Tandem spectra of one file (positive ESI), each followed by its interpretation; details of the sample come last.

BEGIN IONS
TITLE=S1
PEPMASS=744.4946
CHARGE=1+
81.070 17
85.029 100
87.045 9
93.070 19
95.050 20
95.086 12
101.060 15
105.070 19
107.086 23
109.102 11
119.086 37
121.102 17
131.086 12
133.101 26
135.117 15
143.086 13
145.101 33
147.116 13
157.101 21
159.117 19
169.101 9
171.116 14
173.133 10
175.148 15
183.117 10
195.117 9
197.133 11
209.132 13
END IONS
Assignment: Small ions: 173.133 C13H17+, 169.101 C13H13+, 159.117 C12H15+, 157.101 C12H13+, 145.101 C11H13+, 143.086 C11H11+, 135.117 C10H15+, 133.101 C10H13+, 131.086 C10H11+, 119.086 C9H11+, 109.102 C8H13+, 107.086 C8H11+, 105.070 C8H9+, 101.060 C5H9O2+, 95.086 C7H11+, 95.050 C6H7O+, 93.070 C7H9+, 85.029 C4H5O2+, 81.070 C6H9+. Formula: undetermined. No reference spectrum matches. Retention 11.5 min.

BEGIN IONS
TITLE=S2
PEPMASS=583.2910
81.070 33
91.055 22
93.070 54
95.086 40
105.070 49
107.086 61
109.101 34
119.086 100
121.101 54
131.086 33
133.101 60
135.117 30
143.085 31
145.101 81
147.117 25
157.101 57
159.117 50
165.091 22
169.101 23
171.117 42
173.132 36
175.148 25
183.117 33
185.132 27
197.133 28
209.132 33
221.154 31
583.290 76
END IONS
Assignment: Small ions: 173.132 C13H17+, 171.117 C13H15+, 169.101 C13H13+, 159.117 C12H15+, 157.101 C12H13+, 147.117 C11H15+, 145.101 C11H13+, 143.085 C11H11+, 135.117 C10H15+, 133.101 C10H13+, 131.086 C10H11+, 119.086 C9H11+, 109.101 C8H13+, 107.086 C8H11+, 105.070 C8H9+, 95.086 C7H11+, 93.070 C7H9+, 91.055 C7H7+, 81.070 C6H9+. Formula candidates: C33H43O9+ (score 0.23, explains 100%); C34H39N4O5+ (score 0.10, explains 100%). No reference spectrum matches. Retention 11.4 min.

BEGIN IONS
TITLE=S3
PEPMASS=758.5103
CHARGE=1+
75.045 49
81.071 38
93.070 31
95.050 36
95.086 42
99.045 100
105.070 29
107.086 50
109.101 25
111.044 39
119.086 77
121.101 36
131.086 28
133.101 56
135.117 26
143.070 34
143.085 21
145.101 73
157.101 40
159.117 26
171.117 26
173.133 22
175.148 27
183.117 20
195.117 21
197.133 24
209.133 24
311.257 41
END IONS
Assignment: Small ions: 173.133 C13H17+, 171.117 C13H15+, 159.117 C12H15+, 157.101 C12H13+, 145.101 C11H13+, 143.085 C11H11+, 143.070 C7H11O3+, 135.117 C10H15+, 133.101 C10H13+, 131.086 C10H11+, 119.086 C9H11+, 111.044 C6H7O2+, 109.101 C8H13+, 107.086 C8H11+, 105.070 C8H9+, 99.045 C5H7O2+, 95.086 C7H11+, 95.050 C6H7O+, 93.070 C7H9+. Formula: undetermined. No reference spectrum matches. Retention 11.6 min.

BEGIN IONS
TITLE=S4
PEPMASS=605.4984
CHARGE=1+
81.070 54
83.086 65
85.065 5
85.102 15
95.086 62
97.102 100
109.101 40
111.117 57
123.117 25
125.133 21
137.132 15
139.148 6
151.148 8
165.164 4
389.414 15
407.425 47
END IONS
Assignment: [M+H]+ of C34H68O8; a weak lead is CC(O)CCCCCCCCCCCCCCCCCCCCCCCC(O)CCOC1OC(CO)C(O)C(O)C1O or something close to it. Likely class: Fatty Acyls. Retention 11.5 min.
Peaks: 407.425 C28H55O+ (C6H14O7 lost); 165.164 C12H21+; 151.148 C11H19+; 139.148 C10H19+; 137.132 C10H17+; 125.133 C9H17+; 123.117 C9H15+; 111.117 C8H15+; 109.101 C8H13+; 97.102 C7H13+; 95.086 C7H11+; 85.102 C6H13+; 85.065 C5H9O+; 83.086 C6H11+; 81.070 C6H9+
Ranked candidates for C34H68O8 [M+H]+: 65% CC(O)CCCCCCCCCCCCCCCCCCCCCCCC(O)CCOC1OC(CO)C(O)C(O)C1O; 3% CC(CCCCCCCCCCCCCCCCCCCCCCCC(O)CCO)OC1OC(CO)C(O)C(O)C1O (in silico); 32% not listed

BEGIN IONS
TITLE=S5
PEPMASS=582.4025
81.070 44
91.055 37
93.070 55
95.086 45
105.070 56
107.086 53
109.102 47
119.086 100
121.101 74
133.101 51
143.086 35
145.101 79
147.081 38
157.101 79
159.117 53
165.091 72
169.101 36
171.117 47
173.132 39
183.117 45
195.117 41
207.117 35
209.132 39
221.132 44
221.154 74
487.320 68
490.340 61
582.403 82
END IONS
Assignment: Ion formula probably C40H53O3+. Likely class: Prenol lipids. The selected precursor is its M+1 isotope peak. Retention 11.4 min.

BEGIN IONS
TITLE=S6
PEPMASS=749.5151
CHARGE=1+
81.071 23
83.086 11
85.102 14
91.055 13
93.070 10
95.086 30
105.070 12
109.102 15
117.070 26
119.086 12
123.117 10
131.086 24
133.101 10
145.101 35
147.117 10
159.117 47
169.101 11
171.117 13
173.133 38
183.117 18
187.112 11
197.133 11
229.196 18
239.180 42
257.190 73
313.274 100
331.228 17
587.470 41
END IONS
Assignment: Small ions: 173.133 C13H17+, 171.117 C13H15+, 169.101 C13H13+, 159.117 C12H15+, 147.117 C11H15+, 145.101 C11H13+, 133.101 C10H13+, 131.086 C10H11+, 123.117 C9H15+, 119.086 C9H11+, 117.070 C9H9+, 109.102 C8H13+, 105.070 C8H9+, 95.086 C7H11+, 93.070 C7H9+, 91.055 C7H7+, 83.086 C6H11+. Formula candidates: C38H73N2O12+ (score 0.35, explains 86%). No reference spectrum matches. Retention 11.7 min.

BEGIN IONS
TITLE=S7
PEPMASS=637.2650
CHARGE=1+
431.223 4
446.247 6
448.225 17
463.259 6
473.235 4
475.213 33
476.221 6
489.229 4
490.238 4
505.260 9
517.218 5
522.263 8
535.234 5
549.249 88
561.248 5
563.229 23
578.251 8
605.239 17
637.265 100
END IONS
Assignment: Ion formula probably C36H37N4O7+. This spectrum alone may not be enough to confirm it. Retention 11.6 min.
Peaks: 637.265 precursor; 605.239 C35H33N4O6+ (CH4O lost); 563.229 C33H31N4O5+ (C3H6O2 lost); 549.249 C33H33N4O4+ (C3H4O3 lost); 535.234 C32H31N4O4+ (C4H6O3 lost); 490.238 C33H32NO3+ (C3H5N3O4 lost); 475.213 C30H27N4O2+ (C6H10O5 lost); 473.235 C31H29N4O+ (C5H8O6 lost); 446.247 C32H32NO+ (C4H5N3O6 lost)

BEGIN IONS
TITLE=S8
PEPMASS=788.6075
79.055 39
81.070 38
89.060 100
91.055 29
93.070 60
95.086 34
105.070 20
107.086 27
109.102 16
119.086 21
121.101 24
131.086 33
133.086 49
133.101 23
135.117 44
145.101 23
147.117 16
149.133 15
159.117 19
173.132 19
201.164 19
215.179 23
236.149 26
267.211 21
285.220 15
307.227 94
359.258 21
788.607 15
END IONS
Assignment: Small ions: 173.132 C13H17+, 159.117 C12H15+, 149.133 C11H17+, 147.117 C11H15+, 145.101 C11H13+, 135.117 C10H15+, 133.101 C10H13+, 133.086 C6H13O3+, 131.086 C10H11+, 119.086 C9H11+, 109.102 C8H13+, 107.086 C8H11+, 105.070 C8H9+, 95.086 C7H11+, 93.070 C7H9+, 91.055 C7H7+, 89.060 C4H9O2+, 81.070 C6H9+. Formula: undetermined. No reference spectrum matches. Retention 11.7 min.

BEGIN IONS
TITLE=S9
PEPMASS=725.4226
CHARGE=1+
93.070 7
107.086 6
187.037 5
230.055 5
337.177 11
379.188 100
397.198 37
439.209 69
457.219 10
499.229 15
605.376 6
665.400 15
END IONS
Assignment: Ion C40H62NaO10+, likely [M+Na]+ of C40H62O10; structure open. Another ion of the same compound would help confirm this. Retention 11.6 min.
Peaks: 499.229 C26H36NaO8+; 457.219 C24H34NaO7+; 439.209 C24H32NaO6+; 397.198 C22H30NaO5+; 379.188 C22H28NaO4+; 337.177 C20H26NaO3+; 187.037 C9H8NaO3+; 107.086 C8H11+; 93.070 C7H9+

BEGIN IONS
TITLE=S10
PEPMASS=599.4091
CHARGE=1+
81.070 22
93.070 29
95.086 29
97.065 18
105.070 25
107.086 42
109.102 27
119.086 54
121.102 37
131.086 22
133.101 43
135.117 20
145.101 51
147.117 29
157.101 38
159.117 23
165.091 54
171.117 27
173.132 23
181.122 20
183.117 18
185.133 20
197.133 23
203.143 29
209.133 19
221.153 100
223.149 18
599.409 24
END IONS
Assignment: Ion formula probably C40H55O4+. Retention 11.5 min.
Peaks: 599.409 precursor; 223.149 C17H19+; 221.153 C14H21O2+; 209.133 C16H17+; 203.143 C14H19O+; 197.133 C15H17+; 185.133 C14H17+; 183.117 C14H15+; 181.122 C11H17O2+; 173.132 C13H17+; 171.117 C13H15+; 165.091 C10H13O2+; 159.117 C12H15+; 157.101 C12H13+; 147.117 C11H15+; 145.101 C11H13+; 135.117 C10H15+; 133.101 C10H13+; 131.086 C10H11+; 119.086 C9H11+; 109.102 C8H13+; 107.086 C8H11+; 105.070 C8H9+; 97.065 C6H9O+; 95.086 C7H11+; 93.070 C7H9+; 81.070 C6H9+

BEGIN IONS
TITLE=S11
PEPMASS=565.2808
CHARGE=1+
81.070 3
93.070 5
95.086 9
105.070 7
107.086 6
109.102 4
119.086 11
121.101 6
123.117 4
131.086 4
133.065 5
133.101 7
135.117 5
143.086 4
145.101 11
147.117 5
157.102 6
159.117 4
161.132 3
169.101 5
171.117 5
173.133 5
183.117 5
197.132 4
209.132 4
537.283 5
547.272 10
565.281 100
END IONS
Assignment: Neutral losses: H2O to 547.272. Small ions: 173.133 C13H17+, 171.117 C13H15+, 169.101 C13H13+, 161.132 C12H17+, 159.117 C12H15+, 157.102 C12H13+, 147.117 C11H15+, 145.101 C11H13+, 143.086 C11H11+, 135.117 C10H15+, 133.101 C10H13+, 131.086 C10H11+, 123.117 C9H15+, 119.086 C9H11+, 109.102 C8H13+, 107.086 C8H11+, 105.070 C8H9+, 95.086 C7H11+, 93.070 C7H9+, 81.070 C6H9+. Formula candidates: C34H37N4O4+ (score 0.48, explains 95%); C30H45O8S+ (score 0.09, explains 95%). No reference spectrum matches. Retention 11.6 min.

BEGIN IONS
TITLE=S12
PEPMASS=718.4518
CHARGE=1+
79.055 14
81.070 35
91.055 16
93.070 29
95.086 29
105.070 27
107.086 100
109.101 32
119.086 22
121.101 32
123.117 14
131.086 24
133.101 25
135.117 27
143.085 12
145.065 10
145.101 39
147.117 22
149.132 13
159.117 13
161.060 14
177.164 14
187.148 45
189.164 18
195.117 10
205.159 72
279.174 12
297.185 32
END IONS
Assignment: Ion C40H64NO10+, likely [M+NH4]+ of C40H60O10; structure open. Retention 11.4 min.
Peaks: 297.185 C20H25O2+; 279.174 C20H23O+; 205.159 C14H21O+; 195.117 C15H15+; 189.164 C14H21+; 187.148 C14H19+; 177.164 C13H21+; 161.060 C10H9O2+; 159.117 C12H15+; 149.132 C11H17+; 147.117 C11H15+; 145.101 C11H13+; 145.065 C10H9O+; 143.085 C11H11+; 135.117 C10H15+; 133.101 C10H13+; 131.086 C10H11+; 123.117 C9H15+; 119.086 C9H11+; 109.101 C8H13+; 107.086 C8H11+; 105.070 C8H9+; 95.086 C7H11+; 93.070 C7H9+; 91.055 C7H7+; 81.070 C6H9+; 79.055 C6H7+

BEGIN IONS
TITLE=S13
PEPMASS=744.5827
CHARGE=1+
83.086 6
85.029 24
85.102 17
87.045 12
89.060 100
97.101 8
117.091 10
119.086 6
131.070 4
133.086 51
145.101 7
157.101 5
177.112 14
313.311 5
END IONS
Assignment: [M+NH4]+ of C38H78O12; a weak lead is CCCCCCCCCCCCCCCCOCCOCCOCCOCCOCCOCCOCCOCCOCCOCCOCCO or something close to it. Likely class: Organooxygen compounds. Retention 11.7 min.
Peaks: 313.311 C20H41O2+; 177.112 C8H17O4+; 157.101 C12H13+; 145.101 C11H13+; 133.086 C6H13O3+; 131.070 C6H11O3+; 119.086 C9H11+; 117.091 C6H13O2+; 97.101 C7H13+; 89.060 C4H9O2+; 87.045 C4H7O2+; 85.102 C6H13+; 85.029 C4H5O2+; 83.086 C6H11+
Ranked candidates for C38H78O12 [M+NH4]+: 60% CCCCCCCCCCCCCCCCOCCOCCOCCOCCOCCOCCOCCOCCOCCOCCOCCO; 40% not listed

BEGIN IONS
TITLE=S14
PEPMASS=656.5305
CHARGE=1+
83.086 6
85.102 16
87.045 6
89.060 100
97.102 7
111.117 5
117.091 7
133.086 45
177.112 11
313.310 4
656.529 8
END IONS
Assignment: [M+NH4]+ of C34H70O10; a weak lead is CCCCCCCCCCCCCCCCOCCOCCOCCOCCOCCOCCOCCOCCOCCO or something close to it. Likely class: Organooxygen compounds. Retention 11.7 min.
Peaks: 656.529 precursor; 313.310 C20H41O2+; 117.091 C6H13O2+; 111.117 C8H15+; 97.102 C7H13+; 87.045 C4H7O2+; 85.102 C6H13+; 83.086 C6H11+
Ranked candidates for C34H70O10 [M+NH4]+: 66% CCCCCCCCCCCCCCCCOCCOCCOCCOCCOCCOCCOCCOCCOCCO; 34% not listed

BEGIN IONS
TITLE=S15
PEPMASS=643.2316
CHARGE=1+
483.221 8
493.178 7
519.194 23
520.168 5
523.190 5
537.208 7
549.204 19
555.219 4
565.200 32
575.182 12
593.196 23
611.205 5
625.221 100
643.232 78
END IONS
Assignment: Neutral losses: H2O to 625.221. Formula candidates: C26H40N2NaO15+ (score 0.14, explains 97%). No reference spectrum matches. Retention 11.7 min.

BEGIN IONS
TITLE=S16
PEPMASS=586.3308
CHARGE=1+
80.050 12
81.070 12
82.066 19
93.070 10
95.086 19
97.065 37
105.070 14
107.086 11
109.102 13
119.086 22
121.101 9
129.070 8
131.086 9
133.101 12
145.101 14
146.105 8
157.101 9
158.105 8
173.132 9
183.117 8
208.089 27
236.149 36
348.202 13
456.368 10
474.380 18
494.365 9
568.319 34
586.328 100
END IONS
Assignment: Small ions: 173.132 C13H17+, 145.101 C11H13+, 133.101 C10H13+, 131.086 C10H11+, 129.070 C10H9+, 119.086 C9H11+, 109.102 C8H13+, 107.086 C8H11+, 105.070 C8H9+, 97.065 C6H9O+, 95.086 C7H11+, 93.070 C7H9+, 82.066 C5H8N+, 81.070 C6H9+, 80.050 C5H6N+. Formula: undetermined. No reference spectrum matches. Retention 11.5 min.

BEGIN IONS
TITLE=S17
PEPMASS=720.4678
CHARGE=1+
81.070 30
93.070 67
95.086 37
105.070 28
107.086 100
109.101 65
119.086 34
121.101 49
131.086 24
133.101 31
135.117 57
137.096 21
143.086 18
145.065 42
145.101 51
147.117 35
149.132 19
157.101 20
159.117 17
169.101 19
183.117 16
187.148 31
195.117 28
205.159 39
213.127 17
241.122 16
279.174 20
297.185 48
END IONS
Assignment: Ion C40H66NO10+, likely [M+NH4]+ of C40H62O10; structure open. Retention 11.6 min.
Peaks: 297.185 C20H25O2+; 279.174 C20H23O+; 241.122 C16H17O2+; 213.127 C15H17O+; 205.159 C14H21O+; 195.117 C15H15+; 187.148 C14H19+; 183.117 C14H15+; 169.101 C13H13+; 159.117 C12H15+; 157.101 C12H13+; 149.132 C11H17+; 147.117 C11H15+; 145.101 C11H13+; 145.065 C10H9O+; 143.086 C11H11+; 137.096 C9H13O+; 135.117 C10H15+; 133.101 C10H13+; 131.086 C10H11+; 119.086 C9H11+; 109.101 C8H13+; 107.086 C8H11+; 105.070 C8H9+; 95.086 C7H11+; 93.070 C7H9+; 81.070 C6H9+

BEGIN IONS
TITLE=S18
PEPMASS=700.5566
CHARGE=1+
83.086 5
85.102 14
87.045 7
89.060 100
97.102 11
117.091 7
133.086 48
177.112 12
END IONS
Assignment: [M+NH4]+ of C36H74O11; a weak lead is CCCCCCCCCCCCCCCCOCCOCCOCCOCCOCCOCCOCCOCCOCCOCCO or something close to it. Likely class: Organooxygen compounds. Retention 11.7 min.
Peaks: 177.112 C8H17O4+; 133.086 C6H13O3+; 117.091 C6H13O2+; 97.102 C7H13+; 89.060 C4H9O2+; 87.045 C4H7O2+; 85.102 C6H13+; 83.086 C6H11+
Ranked candidates for C36H74O11 [M+NH4]+: 50% CCCCCCCCCCCCCCCCOCCOCCOCCOCCOCCOCCOCCOCCOCCOCCO; 50% not listed

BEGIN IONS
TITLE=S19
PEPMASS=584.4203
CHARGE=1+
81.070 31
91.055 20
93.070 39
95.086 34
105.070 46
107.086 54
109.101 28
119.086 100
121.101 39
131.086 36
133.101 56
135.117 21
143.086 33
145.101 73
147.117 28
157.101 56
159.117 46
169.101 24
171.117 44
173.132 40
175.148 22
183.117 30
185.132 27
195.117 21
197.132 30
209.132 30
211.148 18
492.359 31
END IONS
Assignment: Small ions: 173.132 C13H17+, 171.117 C13H15+, 169.101 C13H13+, 159.117 C12H15+, 157.101 C12H13+, 147.117 C11H15+, 145.101 C11H13+, 143.086 C11H11+, 135.117 C10H15+, 133.101 C10H13+, 131.086 C10H11+, 119.086 C9H11+, 109.101 C8H13+, 107.086 C8H11+, 105.070 C8H9+, 95.086 C7H11+, 93.070 C7H9+, 91.055 C7H7+, 81.070 C6H9+. Formula candidates: C38H54N3O2+ (score 0.43, explains 100%). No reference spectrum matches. Retention 11.5 min.

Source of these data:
Source given for the study: environmental samples
MS platform: Q Exactive
Study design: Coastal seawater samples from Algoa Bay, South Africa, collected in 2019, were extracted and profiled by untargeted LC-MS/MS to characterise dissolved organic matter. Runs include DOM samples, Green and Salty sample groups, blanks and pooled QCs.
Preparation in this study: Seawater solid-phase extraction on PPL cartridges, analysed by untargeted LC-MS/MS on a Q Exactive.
Sample metadata: material: coastal sea water DOM; extract: PPL solid-phase extraction
Project: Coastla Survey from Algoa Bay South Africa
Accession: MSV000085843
